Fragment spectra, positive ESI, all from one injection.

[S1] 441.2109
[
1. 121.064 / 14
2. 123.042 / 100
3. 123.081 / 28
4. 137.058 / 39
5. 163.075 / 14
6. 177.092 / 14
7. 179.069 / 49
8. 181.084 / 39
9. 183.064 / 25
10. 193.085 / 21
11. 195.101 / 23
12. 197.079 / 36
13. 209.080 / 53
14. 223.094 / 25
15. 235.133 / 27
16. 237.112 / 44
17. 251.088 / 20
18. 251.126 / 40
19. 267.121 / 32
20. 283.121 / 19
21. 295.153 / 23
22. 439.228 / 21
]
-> Not annotated. RT = 718 s

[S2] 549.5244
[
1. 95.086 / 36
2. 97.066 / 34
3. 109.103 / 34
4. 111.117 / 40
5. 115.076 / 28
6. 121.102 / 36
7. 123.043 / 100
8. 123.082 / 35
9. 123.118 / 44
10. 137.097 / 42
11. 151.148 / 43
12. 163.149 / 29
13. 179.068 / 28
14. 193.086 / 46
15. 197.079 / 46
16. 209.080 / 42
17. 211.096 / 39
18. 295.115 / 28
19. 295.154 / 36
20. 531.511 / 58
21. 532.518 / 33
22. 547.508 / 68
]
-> Low-mass fragments fit 111.117 C8H15+, 109.103 C8H13+. RT = 656 s

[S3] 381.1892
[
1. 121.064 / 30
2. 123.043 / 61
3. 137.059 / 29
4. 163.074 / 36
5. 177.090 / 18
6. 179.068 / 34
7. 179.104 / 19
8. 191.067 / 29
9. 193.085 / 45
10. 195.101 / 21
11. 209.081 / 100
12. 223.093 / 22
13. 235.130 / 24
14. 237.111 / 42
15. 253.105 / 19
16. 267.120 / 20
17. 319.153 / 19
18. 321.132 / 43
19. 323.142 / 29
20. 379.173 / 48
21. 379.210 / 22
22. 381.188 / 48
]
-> Likely formula C18H30O7 ([M+Na]+, ion C18H30NaO7+). This scan alone may not settle the call. RT = 770 s.
Peaks: 163.074: C8H12NaO2+; 193.085: C9H14NaO3+; 319.153: C16H24NaO5+; 321.132: C15H22NaO6+; 381.188: precursor

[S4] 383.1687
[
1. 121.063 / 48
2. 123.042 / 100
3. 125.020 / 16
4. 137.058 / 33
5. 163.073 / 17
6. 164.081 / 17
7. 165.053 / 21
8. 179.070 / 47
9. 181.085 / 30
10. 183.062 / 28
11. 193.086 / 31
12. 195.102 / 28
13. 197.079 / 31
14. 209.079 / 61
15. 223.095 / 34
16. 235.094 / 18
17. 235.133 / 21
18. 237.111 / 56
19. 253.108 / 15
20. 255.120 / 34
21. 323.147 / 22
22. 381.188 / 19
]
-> Likely formula C17H28O8 ([M+Na]+, ion C17H28NaO8+). RT = 757 s.
Peaks: 165.053: C7H10NaO3+; 181.085: C8H14NaO3+; 235.094: C11H16NaO4+; 323.147: C15H24NaO6+

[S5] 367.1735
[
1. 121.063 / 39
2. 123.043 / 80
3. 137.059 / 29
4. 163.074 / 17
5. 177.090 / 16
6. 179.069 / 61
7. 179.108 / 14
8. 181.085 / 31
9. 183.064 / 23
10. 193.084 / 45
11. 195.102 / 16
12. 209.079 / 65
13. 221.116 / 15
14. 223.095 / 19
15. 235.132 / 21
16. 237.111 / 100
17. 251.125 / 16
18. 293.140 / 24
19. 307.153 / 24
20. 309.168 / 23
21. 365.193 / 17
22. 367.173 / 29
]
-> Tentative composition C17H28NaO7+. The call may need more than this one scan. RT = 768 s.
Peaks: 163.074: C8H12NaO2+; 181.085: C8H14NaO3+; 183.064: C7H12NaO4+; 193.084: C9H14NaO3+; 307.153: C15H24NaO5+; 309.168: C15H26NaO5+; 367.173: precursor

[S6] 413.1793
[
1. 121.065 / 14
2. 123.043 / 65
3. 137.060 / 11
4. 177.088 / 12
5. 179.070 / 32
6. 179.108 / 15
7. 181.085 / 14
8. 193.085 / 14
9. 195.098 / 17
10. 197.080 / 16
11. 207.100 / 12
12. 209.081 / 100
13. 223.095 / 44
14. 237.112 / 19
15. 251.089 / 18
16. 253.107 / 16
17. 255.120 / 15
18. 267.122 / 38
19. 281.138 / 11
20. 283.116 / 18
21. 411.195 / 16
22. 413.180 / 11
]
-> Likely formula C18H30O9 ([M+Na]+, ion C18H30NaO9+). This scan alone may not settle the call. RT = 754 s.
Peaks: 181.085: C8H14NaO3+; 193.085: C9H14NaO3+; 253.107: C11H18NaO5+; 281.138: C13H22NaO5+; 283.116: C12H20NaO6+; 413.180: precursor

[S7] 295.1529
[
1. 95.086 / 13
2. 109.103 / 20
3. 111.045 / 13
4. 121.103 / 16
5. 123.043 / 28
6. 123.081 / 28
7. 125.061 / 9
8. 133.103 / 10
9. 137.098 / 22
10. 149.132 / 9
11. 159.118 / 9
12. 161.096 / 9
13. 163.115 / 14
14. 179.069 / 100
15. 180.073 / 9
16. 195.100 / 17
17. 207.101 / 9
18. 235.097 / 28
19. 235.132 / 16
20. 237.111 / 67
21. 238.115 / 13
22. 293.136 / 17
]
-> Tentative composition C16H23O5+. The call may need more than this one scan. RT = 655 s

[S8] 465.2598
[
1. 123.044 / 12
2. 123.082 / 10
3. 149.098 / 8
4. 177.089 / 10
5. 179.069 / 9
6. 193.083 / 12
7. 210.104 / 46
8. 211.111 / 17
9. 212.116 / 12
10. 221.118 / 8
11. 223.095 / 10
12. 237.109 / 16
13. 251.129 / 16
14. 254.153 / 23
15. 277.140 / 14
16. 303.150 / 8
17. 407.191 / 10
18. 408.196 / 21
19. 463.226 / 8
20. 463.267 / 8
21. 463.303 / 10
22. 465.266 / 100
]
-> Unknown. RT = 638 s

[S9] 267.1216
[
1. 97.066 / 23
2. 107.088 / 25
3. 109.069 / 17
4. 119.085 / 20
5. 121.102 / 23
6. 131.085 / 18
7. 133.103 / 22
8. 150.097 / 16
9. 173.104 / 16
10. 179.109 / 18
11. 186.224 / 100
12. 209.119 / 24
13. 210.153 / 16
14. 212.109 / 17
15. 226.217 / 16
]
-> Low-mass fragments fit 173.104 C6H13N4O2+. RT = 789 s

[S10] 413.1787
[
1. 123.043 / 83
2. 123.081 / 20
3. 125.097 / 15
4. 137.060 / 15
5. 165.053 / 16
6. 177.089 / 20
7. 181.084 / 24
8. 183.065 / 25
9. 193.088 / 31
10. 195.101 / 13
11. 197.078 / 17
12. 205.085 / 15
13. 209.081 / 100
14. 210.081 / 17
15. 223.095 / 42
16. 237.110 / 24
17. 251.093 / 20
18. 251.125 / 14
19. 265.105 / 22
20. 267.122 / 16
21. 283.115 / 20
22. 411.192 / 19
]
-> Likely formula C18H30O9 ([M+Na]+, ion C18H30NaO9+). This scan alone may not settle the call. RT = 787 s.
Peaks: 125.097: C8H13O+; 165.053: C7H10NaO3+; 181.084: C8H14NaO3+; 183.065: C7H12NaO4+; 193.088: C11H13O3+; 205.085: C10H14NaO3+; 251.093: C11H16NaO5+; 265.105: C12H18NaO5+

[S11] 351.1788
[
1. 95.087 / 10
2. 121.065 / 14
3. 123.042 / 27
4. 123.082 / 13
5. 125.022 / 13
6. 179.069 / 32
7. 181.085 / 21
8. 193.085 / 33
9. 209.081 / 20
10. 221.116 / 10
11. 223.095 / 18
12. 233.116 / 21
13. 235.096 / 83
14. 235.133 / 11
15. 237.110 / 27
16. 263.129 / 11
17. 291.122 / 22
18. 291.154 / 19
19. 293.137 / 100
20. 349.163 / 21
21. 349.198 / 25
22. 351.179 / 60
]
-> Likely formula C17H28O6 ([M+Na]+, ion C17H28NaO6+). RT = 728 s.
Peaks: 95.087: C7H11+; 125.022: C4H6NaO3+; 181.085: C8H14NaO3+; 193.085: C9H14NaO3+; 233.116: C12H18NaO3+; 235.096: C11H16NaO4+; 291.122: C14H20NaO5+; 351.179: precursor

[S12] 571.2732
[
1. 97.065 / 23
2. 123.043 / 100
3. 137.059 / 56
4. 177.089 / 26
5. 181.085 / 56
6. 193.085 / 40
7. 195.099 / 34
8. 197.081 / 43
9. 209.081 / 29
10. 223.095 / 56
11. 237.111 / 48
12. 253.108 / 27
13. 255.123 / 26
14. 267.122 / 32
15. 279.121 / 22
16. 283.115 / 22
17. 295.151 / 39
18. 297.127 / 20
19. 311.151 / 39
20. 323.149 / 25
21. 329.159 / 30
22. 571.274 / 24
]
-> Ranked ion formulas (unconfirmed): C26H44NaO12+ (100% of fragment height). RT = 724 s

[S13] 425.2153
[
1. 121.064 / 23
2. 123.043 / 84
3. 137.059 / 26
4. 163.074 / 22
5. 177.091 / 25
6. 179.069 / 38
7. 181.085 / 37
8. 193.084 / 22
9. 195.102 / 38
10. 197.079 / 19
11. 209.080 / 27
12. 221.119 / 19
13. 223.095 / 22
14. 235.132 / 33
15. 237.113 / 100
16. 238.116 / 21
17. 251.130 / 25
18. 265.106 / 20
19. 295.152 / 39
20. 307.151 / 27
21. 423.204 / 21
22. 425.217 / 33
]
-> Likely formula C20H34O8 ([M+Na]+, ion C20H34NaO8+). RT = 726 s.
Peaks: 163.074: C8H12NaO2+; 181.085: C8H14NaO3+; 193.084: C9H14NaO3+; 265.106: C12H18NaO5+; 425.217: precursor

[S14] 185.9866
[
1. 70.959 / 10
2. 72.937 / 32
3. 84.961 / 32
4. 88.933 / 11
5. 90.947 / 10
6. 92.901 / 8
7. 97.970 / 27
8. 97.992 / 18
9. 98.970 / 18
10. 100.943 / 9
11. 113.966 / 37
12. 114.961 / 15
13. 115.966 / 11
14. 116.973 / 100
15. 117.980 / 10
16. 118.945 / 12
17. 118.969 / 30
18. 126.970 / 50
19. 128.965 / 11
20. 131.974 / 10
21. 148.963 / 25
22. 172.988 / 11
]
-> Reads as iron adduct ion (FeC5H8NO3+). RT = 801 s

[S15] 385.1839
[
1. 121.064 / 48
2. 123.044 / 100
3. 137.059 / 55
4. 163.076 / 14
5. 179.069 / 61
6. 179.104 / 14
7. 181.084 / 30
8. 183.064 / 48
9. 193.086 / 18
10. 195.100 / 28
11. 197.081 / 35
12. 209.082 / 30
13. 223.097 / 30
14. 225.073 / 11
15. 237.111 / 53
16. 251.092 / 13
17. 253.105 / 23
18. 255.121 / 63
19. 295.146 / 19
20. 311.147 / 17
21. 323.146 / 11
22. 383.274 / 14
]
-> Tentative composition C17H30NaO8+. RT = 770 s.
Peaks: 181.084: C8H14NaO3+; 183.064: C7H12NaO4+; 193.086: C9H14NaO3+; 251.092: C11H16NaO5+; 255.121: C11H20NaO5+; 311.147: C14H24NaO6+

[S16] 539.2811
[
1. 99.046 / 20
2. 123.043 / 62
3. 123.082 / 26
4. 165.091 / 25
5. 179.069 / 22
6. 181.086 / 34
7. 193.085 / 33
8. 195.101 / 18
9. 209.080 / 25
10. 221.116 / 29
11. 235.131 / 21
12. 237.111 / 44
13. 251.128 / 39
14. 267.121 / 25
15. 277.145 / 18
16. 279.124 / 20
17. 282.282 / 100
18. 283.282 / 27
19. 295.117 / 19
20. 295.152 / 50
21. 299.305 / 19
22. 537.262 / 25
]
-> Low-mass fragments fit 99.046 C5H7O2+. RT = 658 s

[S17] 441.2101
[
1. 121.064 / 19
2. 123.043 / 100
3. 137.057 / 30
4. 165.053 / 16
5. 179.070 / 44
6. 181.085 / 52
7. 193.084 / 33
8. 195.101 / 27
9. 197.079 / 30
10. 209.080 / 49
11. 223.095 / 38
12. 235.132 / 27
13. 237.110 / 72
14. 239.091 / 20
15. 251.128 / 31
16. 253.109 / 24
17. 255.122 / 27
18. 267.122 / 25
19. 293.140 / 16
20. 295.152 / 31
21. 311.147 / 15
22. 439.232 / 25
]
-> Ranked ion formulas (unconfirmed): C20H34NaO9+ (96% of fragment height). RT = 782 s

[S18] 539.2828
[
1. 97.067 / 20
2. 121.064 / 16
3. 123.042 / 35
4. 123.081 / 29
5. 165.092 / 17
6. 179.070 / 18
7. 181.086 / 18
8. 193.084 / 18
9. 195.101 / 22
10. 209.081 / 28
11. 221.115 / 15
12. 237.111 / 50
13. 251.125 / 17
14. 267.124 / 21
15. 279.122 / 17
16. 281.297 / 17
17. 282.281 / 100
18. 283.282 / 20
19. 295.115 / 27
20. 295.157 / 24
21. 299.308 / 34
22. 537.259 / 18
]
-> Ranked ion formulas (unconfirmed): C27H43N2O7S+ (87% of fragment height). RT = 689 s

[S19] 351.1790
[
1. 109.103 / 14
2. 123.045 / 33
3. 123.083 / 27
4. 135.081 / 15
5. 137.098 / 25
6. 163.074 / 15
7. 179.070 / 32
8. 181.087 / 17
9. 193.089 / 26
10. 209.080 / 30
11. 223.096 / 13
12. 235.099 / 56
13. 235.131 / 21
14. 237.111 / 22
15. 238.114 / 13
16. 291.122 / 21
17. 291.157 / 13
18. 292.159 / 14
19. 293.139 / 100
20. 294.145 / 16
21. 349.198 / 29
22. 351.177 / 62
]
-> Neutral losses: C2H4O2 to 291.157. Low-mass fragments fit 109.103 C8H13+. RT = 631 s

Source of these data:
Instrument: maXis
Run type: blank
Project: Corn silage samples 2017-2018
Keywords: silage, fermented
